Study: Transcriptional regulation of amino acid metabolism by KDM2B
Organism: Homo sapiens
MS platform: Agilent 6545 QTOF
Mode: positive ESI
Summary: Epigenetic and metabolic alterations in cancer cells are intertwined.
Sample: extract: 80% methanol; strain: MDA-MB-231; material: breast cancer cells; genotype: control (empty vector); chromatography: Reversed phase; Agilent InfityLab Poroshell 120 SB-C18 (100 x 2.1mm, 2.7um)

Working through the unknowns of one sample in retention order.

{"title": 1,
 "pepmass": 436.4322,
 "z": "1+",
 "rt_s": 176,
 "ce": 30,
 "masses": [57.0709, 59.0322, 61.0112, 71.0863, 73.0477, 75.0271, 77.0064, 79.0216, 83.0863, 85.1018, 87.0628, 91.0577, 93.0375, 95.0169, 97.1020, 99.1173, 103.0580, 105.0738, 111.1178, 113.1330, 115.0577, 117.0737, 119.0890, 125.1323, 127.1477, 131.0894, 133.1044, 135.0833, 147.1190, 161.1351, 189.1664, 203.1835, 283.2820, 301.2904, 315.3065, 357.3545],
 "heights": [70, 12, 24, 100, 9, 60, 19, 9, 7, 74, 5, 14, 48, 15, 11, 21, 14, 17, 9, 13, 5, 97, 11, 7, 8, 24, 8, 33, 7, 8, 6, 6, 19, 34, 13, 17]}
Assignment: Low-mass fragments fit 113.1330 C8H17+, 111.1178 C8H15+, 99.1173 C7H15+, 97.1020 C7H13+, 85.1018 C6H13+, 83.0863 C6H11+, 71.0863 C5H11+. No confident formula. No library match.

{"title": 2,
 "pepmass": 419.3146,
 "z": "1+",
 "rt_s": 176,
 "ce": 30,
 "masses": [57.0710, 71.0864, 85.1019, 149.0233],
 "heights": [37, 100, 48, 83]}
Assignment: Candidate ion formulas, none certain: C26H43O4+ (53% of fragment height). If C26H43O4+: fragment formulas: 149.0233 C8H5O3+, 85.1019 C6H13+, 71.0864 C5H11+, 57.0710 C4H9+. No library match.

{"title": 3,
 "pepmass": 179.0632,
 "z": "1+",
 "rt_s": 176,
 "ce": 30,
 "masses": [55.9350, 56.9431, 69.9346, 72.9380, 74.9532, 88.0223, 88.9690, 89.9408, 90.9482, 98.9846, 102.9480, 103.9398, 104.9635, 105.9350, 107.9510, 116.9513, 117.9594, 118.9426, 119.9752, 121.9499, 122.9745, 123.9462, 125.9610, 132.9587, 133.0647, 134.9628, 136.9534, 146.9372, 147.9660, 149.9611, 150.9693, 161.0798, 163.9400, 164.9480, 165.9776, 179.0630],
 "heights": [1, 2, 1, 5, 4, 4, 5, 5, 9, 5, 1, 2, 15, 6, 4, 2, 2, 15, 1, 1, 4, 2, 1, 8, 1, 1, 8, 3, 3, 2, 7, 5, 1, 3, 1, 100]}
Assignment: Reads as inorganic or metal-containing ion.

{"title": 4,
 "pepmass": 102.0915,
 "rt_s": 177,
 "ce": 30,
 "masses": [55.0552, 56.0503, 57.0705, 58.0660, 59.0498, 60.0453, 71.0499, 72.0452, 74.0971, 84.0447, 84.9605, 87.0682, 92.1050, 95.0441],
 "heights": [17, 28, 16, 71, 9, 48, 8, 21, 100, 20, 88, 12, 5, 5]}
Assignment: Best ion formula, uncertain: C5H12NO+.
Peaks: 55.0552 C4H7+ (loss of CH5NO) | 56.0503 C3H6N+ (loss of C2H6O) | 57.0705 C4H9+ (loss of CH3NO) | 58.0660 C3H8N+ (loss of C2H4O) | 59.0498 C3H7O+ (loss of C2H5N) | 60.0453 C2H6NO+ (loss of C3H6) | 71.0499 C4H7O+ (loss of CH5N) | 72.0452 C3H6NO+ (loss of C2H6) | 74.0971 C4H12N+ (loss of CO)

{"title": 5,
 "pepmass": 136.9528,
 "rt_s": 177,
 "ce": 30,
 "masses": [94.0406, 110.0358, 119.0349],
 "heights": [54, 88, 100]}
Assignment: Reads as inorganic or metal-containing ion. This scan alone may not settle the call.

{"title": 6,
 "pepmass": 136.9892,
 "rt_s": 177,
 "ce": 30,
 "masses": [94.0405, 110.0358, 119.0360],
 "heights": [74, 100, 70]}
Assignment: Reads as inorganic or metal-containing ion. This scan alone may not settle the call.

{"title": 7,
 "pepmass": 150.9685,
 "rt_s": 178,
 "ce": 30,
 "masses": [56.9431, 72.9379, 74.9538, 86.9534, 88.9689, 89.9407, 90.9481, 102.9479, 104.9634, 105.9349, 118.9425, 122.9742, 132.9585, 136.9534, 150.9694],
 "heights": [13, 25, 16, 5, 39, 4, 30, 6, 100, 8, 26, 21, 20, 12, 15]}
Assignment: Reads as inorganic or metal-containing ion.

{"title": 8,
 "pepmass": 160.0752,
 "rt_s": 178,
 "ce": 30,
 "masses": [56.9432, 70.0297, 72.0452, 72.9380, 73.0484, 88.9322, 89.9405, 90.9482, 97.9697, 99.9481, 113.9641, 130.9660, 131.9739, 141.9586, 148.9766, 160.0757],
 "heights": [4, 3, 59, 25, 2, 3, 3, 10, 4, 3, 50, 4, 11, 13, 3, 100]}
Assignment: Best ion formula, uncertain: C10H10NO+.
